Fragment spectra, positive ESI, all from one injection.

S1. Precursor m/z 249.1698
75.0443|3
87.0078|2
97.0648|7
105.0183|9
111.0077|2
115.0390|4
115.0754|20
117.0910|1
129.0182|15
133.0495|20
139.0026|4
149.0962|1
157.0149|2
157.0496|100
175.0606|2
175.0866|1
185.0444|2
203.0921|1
Likely formula C12H24O5 ([M+H]+, ion C12H25O5+). Much of the strong signal is not assigned to this ion. Elutes at 4.5 min.

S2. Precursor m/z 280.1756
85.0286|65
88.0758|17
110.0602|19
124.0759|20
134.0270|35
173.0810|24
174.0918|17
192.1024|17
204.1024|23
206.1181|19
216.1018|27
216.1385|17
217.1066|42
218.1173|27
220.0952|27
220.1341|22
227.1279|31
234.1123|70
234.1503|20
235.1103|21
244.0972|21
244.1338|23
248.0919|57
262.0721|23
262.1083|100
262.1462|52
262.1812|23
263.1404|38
The ion is C12H26NO6+. A better scan would help confirm this. Elutes at 3.4 min.

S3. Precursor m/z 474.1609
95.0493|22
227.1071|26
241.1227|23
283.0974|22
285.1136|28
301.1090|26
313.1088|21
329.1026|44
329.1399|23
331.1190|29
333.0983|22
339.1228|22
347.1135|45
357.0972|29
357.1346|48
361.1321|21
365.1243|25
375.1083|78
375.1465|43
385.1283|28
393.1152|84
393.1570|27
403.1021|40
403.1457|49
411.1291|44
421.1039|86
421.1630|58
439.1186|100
The ion is C20H28NO12+. Elutes at 3.3 min.

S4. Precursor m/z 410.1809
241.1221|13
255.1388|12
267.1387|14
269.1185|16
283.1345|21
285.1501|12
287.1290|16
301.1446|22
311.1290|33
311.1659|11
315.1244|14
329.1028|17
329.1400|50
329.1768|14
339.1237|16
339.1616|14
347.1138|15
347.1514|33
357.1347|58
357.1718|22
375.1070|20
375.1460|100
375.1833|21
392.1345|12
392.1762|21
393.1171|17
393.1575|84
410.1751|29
The ion is C20H28NO8+. A better scan would help confirm this. Elutes at 4.4 min.

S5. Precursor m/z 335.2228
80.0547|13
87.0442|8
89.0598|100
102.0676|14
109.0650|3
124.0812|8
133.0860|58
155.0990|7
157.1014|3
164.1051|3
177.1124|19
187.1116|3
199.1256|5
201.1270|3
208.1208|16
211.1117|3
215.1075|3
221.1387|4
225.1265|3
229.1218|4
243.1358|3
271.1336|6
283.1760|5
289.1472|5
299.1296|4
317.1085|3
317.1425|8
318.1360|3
Likely formula C20H30O4 ([M+H]+, ion C20H31O4+). (p = 0.75). Elutes at 4.8 min.
Peak assignments: 87.0442: C4H7O2+
Chance of each structure for C20H30O4 [M+H]+: 0.27 Prostaglandin J2, CCCCCC(O)C=CC1C(=O)C=CC1CC=CCCCC(=O)O | 0.73 something else

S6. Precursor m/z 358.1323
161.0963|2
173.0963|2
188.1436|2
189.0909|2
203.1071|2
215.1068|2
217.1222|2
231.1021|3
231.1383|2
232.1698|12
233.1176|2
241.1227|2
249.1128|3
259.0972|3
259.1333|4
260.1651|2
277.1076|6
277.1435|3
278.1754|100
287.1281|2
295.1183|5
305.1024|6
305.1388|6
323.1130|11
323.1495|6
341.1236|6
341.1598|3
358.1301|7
Ranked ion formulas (unconfirmed): C16H24NO6S+, score 0.24. Mass differences fit SO3 to 278.1754. Elutes at 3.9 min.

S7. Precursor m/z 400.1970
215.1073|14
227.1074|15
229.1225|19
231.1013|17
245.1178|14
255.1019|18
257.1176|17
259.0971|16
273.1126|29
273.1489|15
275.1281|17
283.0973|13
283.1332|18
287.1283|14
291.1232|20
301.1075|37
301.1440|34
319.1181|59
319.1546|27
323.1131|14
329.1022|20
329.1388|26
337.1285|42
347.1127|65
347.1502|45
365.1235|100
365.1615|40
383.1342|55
Likely formula C19H26O8 ([M+NH4]+, ion C19H30NO8+). (p = 0.95). Elutes at 3.9 min.
Peak assignments: 215.1073: C14H15O2+ | 255.1019: C16H15O3+ | 257.1176: C16H17O3+ | 273.1126: C16H17O4+ | 273.1489: C17H21O3+ | 275.1281: C16H19O4+ | 283.0973: C17H15O4+ | 283.1332: C18H19O3+ | 287.1283: C17H19O4+ | 291.1232: C16H19O5+ | 301.1075: C17H17O5+ (C2H13NO3 lost) | 301.1440: C18H21O4+ (CH9NO4 lost) | 319.1181: C17H19O6+ (C2H11NO2 lost) | 319.1546: C18H23O5+ (CH7NO3 lost) | 323.1131: C16H19O7+ (C3H11NO lost) | 329.1388: C19H21O5+ (H9NO3 lost) | 337.1285: C17H21O7+ (C2H9NO lost)

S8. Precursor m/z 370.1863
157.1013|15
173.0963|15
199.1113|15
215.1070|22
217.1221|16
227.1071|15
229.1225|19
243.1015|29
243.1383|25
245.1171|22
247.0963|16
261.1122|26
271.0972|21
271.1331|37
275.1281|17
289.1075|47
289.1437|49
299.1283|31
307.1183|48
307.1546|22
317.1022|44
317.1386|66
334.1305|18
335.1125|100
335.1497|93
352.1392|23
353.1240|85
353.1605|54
Likely formula C18H24O7 ([M+NH4]+, ion C18H28NO7+). (p = 0.97). Elutes at 4.0 min.
Peak assignments: 157.1013: C12H13+ | 173.0963: C12H13O+ | 199.1113: C14H15O+ | 217.1221: C14H17O2+ | 227.1071: C15H15O2+ | 229.1225: C15H17O2+ | 243.1015: C15H15O3+ | 243.1383: C16H19O2+ | 245.1171: C15H17O3+ | 261.1122: C15H17O4+ | 271.0972: C16H15O4+ (C2H13NO3 lost) | 271.1331: C17H19O3+ (CH9NO4 lost) | 275.1281: C16H19O4+ (C2H9NO3 lost) | 289.1075: C16H17O5+ (C2H11NO2 lost) | 289.1437: C17H21O4+ (CH7NO3 lost) | 299.1283: C18H19O4+ (H9NO3 lost) | 307.1183: C16H19O6+ (C2H9NO lost) | 307.1546: C17H23O5+ (CH5NO2 lost) | 317.1386: C18H21O5+ (2 H2O + NH3 lost) | 335.1497: C18H23O6+ (H2O + NH3 lost) | 353.1605: C18H25O7+ (NH3 lost)

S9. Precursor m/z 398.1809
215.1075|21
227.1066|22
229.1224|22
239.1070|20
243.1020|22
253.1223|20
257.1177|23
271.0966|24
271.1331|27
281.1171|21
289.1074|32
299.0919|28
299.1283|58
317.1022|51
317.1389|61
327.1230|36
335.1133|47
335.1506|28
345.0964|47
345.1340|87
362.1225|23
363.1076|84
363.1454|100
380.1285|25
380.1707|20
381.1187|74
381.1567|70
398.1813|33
The ion is C19H28NO8+. (p = 1.00). Elutes at 3.7 min.
Peak assignments: 215.1075: C14H15O2+ | 229.1224: C15H17O2+ | 239.1070: C16H15O2+ | 253.1223: C17H17O2+ | 257.1177: C16H17O3+ | 271.0966: C16H15O4+ | 271.1331: C17H19O3+ | 281.1171: C18H17O3+ | 289.1074: C16H17O5+ | 299.0919: C17H15O5+ (C2H13NO3 lost) | 299.1283: C18H19O4+ (CH9NO4 lost) | 317.1022: C17H17O6+ (C2H11NO2 lost) | 317.1389: C18H21O5+ (CH7NO3 lost) | 327.1230: C19H19O5+ (H9NO3 lost) | 335.1133: C17H19O7+ (C2H9NO lost) | 345.1340: C19H21O6+ (2 H2O + NH3 lost) | 380.1707: C19H26NO7+ (H2O lost) | 398.1813: precursor

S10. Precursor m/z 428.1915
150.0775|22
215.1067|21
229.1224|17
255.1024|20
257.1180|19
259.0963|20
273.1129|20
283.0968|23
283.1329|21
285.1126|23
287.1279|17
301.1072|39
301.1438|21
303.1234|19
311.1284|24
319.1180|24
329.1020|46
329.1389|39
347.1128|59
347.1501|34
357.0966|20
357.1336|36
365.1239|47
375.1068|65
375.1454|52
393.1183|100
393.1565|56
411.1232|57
Likely formula C20H26O9 ([M+NH4]+, ion C20H30NO9+). (p = 0.96). Elutes at 3.5 min.
Peak assignments: 215.1067: C14H15O2+ | 229.1224: C15H17O2+ | 283.0968: C17H15O4+ | 283.1329: C18H19O3+ | 285.1126: C17H17O4+ | 287.1279: C17H19O4+ | 301.1072: C17H17O5+ | 301.1438: C18H21O4+ | 303.1234: C17H19O5+ | 311.1284: C19H19O4+ | 319.1180: C17H19O6+ | 329.1020: C18H17O6+ (C2H13NO3 lost) | 329.1389: C19H21O5+ (CH9NO4 lost) | 347.1128: C18H19O7+ (C2H11NO2 lost) | 347.1501: C19H23O6+ (CH7NO3 lost) | 357.1336: C20H21O6+ (H9NO3 lost) | 365.1239: C18H21O8+ (C2H9NO lost)

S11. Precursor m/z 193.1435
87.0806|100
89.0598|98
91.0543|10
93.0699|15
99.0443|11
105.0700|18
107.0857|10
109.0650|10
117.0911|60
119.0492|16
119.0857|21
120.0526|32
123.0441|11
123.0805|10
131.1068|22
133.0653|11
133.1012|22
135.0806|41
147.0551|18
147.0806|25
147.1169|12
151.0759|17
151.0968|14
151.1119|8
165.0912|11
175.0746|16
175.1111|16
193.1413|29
Likely 2-[2-(2-Propoxyethoxy)ethoxy]ethanol, CCCOCCOCCOCCO or a close isomer (C9H20O4, [M+H]+). (p = 0.71). Elutes at 3.9 min.
Peak assignments: 87.0806: C5H11O+ | 89.0598: C4H9O2+ | 91.0543: C7H7+ | 93.0699: C7H9+ | 99.0443: C5H7O2+ (C4H14O2 lost) | 105.0700: C8H9+ (CH12O4 lost) | 107.0857: C8H11+ (CH10O4 lost) | 109.0650: C7H9O+ (C2H12O3 lost) | 117.0911: C6H13O2+ (C3H8O2 lost) | 123.0805: C8H11O+ (CH10O3 lost) | 131.1068: C7H15O2+ (C2H6O2 lost) | 151.0968: C6H15O4+ (C3H6 lost) | 193.1413: precursor
Chance of each structure for C9H20O4 [M+H]+: 0.16 2-[2-(2-Propoxyethoxy)ethoxy]ethanol, CCCOCCOCCOCCO | 0.84 something else

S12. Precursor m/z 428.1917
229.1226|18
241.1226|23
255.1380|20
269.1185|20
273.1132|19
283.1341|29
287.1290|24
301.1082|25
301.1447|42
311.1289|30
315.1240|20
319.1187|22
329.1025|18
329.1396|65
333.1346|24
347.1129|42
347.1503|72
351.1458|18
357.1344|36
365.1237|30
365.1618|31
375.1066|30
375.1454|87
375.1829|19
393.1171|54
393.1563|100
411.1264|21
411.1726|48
Likely formula C20H26O9 ([M+NH4]+, ion C20H30NO9+). Elutes at 4.6 min.

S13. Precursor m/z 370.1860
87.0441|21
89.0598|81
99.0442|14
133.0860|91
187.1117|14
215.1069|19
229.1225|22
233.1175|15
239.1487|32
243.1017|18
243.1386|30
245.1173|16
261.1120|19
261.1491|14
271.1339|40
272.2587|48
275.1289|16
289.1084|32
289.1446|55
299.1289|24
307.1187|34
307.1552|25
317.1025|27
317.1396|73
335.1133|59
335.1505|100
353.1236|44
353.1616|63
Likely formula C18H24O7 ([M+NH4]+, ion C18H28NO7+). (p = 0.98). Elutes at 4.6 min.
Peak assignments: 87.0441: C4H7O2+ | 89.0598: C4H9O2+ | 99.0442: C5H7O2+ | 133.0860: C6H13O3+ | 187.1117: C13H15O+ | 229.1225: C15H17O2+ | 233.1175: C14H17O3+ | 239.1487: C10H23O6+ | 243.1017: C15H15O3+ | 243.1386: C16H19O2+ | 245.1173: C15H17O3+ | 261.1120: C15H17O4+ | 261.1491: C16H21O3+ | 271.1339: C17H19O3+ (CH9NO4 lost) | 275.1289: C16H19O4+ (C2H9NO3 lost) | 289.1446: C17H21O4+ (CH7NO3 lost) | 299.1289: C18H19O4+ (H9NO3 lost) | 307.1187: C16H19O6+ (C2H9NO lost) | 307.1552: C17H23O5+ (CH5NO2 lost)

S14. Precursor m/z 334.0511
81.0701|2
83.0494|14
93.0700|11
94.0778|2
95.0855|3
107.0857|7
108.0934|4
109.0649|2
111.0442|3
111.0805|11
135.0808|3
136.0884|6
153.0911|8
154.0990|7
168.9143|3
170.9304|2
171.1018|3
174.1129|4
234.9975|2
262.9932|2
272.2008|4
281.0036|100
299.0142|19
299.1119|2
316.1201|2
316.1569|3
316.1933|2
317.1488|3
Ranked ion formulas (unconfirmed): C13H17ClNO5S+, score 0.13. Mass differences fit H2O + NH3 to 299.0142. Low-mass fragments fit 111.0805 C7H11O+, 107.0857 C8H11+, 93.0700 C7H9+, 83.0494 C5H7O+. Elutes at 4.1 min.

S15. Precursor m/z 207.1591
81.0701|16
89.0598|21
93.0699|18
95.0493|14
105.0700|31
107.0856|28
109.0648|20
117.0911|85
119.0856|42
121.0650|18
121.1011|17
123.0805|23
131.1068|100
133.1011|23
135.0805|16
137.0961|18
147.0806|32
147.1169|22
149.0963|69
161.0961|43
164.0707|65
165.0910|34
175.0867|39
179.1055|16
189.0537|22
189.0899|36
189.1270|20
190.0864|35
Likely formula C10H22O4 ([M+H]+, ion C10H23O4+). Elutes at 4.5 min.

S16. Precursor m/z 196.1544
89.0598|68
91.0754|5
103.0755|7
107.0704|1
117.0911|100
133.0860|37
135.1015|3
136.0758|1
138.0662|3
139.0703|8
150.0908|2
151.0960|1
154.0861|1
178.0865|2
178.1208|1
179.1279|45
Likely 2-[2-(2-Ethoxyethoxy)ethoxy]ethanol, CCOCCOCCOCCO (C8H18O4, [M+NH4]+). Likely class: Organooxygen compounds. (p = 0.74). Elutes at 3.2 min.
Peak assignments: 89.0598: C4H9O2+ | 91.0754: C4H11O2+ | 103.0755: C5H11O2+ (piece *COCCOCC) | 117.0911: C6H13O2+ (piece *CCOCCOCC) | 133.0860: C6H13O3+ (C2H9NO lost) | 179.1279: C8H19O4+ (NH3 lost)
Chance of each structure for C8H18O4 [M+NH4]+: 0.74 2-[2-(2-Ethoxyethoxy)ethoxy]ethanol, CCOCCOCCOCCO | 0.26 something else

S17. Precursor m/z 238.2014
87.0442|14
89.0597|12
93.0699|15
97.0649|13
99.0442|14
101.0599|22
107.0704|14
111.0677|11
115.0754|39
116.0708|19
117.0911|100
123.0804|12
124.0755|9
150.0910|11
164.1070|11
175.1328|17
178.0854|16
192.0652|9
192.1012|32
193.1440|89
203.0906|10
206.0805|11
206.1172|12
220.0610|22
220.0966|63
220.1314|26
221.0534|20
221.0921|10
Likely formula C11H24O4 ([M+NH4]+, ion C11H28NO4+). A better scan would help confirm this. (p = 0.76). Elutes at 3.4 min.
Peak assignments: 87.0442: C4H7O2+ | 89.0597: C4H9O2+ | 93.0699: C7H9+ | 97.0649: C6H9O+ | 99.0442: C5H7O2+ | 101.0599: C5H9O2+ | 107.0704: C4H11O3+ | 115.0754: C6H11O2+ | 117.0911: C6H13O2+ | 123.0804: C8H11O+ | 175.1328: C9H19O3+ (C2H9NO lost) | 193.1440: C9H21O4+ (C2H7N lost)

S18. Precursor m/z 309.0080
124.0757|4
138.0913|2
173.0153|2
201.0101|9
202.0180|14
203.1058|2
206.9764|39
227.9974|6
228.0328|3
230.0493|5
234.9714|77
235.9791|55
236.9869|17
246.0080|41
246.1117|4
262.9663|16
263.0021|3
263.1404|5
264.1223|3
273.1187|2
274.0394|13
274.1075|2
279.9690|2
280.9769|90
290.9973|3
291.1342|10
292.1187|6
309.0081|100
Probably not a sample metabolite as such: iron adduct ion, FeC15H11NO3+. (p = 0.60). Elutes at 3.7 min.

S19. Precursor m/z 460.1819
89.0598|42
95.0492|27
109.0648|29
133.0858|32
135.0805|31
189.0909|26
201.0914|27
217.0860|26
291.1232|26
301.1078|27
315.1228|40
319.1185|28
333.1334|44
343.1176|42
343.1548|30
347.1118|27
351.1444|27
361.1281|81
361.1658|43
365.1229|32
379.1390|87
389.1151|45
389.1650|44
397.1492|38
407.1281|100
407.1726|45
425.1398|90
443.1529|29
Likely formula C20H26O11 ([M+NH4]+, ion C20H30NO11+). (p = 0.90). Elutes at 4.5 min.
Peak assignments: 89.0598: C4H9O2+ | 95.0492: C6H7O+ | 109.0648: C7H9O+ | 133.0858: C6H13O3+ | 135.0805: C9H11O+ | 189.0909: C12H13O2+ | 201.0914: C13H13O2+ | 217.0860: C13H13O3+ | 291.1232: C16H19O5+ | 301.1078: C17H17O5+ | 315.1228: C18H19O5+ | 319.1185: C17H19O6+ | 333.1334: C18H21O6+ | 343.1176: C19H19O6+ | 347.1118: C18H19O7+ | 351.1444: C18H23O7+ | 361.1281: C19H21O7+ (CH9NO4 lost) | 365.1229: C18H21O8+ (C2H9NO3 lost) | 379.1390: C19H23O8+ (CH7NO3 lost) | 397.1492: C19H25O9+ (CH5NO2 lost)

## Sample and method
Source given for the study: environmental samples
Acquired on: Q Exactive
Study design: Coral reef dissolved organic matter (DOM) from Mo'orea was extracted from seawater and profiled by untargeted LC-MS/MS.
Method: Q Exactive LC-MS/MS, PPL extract
Material: seawater DOM (PPL extract)
Setting: coral reef, Mo'orea
Dataset: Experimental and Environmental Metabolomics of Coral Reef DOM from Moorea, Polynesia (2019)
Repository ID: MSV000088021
